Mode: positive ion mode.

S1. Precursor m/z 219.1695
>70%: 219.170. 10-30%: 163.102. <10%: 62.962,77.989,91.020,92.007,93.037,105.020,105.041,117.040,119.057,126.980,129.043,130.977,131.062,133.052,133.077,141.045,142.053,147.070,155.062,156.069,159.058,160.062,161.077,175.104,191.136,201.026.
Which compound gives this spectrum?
No formula scored well. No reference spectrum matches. tR 3.5 min.

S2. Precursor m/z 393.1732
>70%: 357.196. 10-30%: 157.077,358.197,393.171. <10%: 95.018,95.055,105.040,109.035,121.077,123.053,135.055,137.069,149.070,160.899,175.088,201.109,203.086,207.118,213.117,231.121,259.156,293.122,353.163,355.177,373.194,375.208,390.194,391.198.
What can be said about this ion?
Tentative composition C24H26ClN2O+. tR 4.1 min.
Annotated peaks: m/z 393.171 C24H26ClN2O+ precursor | m/z 357.196 C24H25N2O+ (loss of HCl) | m/z 203.086 C16H11+ | m/z 175.088 C9H16ClO+ | m/z 157.077 C10H9N2+ | m/z 135.055 C7H7N2O+

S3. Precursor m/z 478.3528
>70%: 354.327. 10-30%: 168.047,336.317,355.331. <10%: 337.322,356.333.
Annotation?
Tentative formulas, best first: C28H48NO5+ 0.21. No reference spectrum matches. tR 6.3 min.

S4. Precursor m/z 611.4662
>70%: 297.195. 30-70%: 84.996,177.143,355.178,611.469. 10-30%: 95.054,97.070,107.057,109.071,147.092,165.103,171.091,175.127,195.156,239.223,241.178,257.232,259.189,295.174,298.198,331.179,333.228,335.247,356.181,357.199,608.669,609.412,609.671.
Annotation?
Fragments with one fitting formula: 165.103 C9H13N2O+. No formula scored well. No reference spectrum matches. tR 9.1 min.

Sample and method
Organism: Sarcophyton trocheliophorum
Acquired on: maXis
Sample: latitude and longitude as deposited: 7.26 N, 134.52 E; extract: dichloromethane-methanol (1:1); method: C18 reverse phase, ESI positive, maXis; setting: Short Drop-Off, outer slope; material: soft coral crude extract
Project: Sarcophyton coral samples from Palau
Tags: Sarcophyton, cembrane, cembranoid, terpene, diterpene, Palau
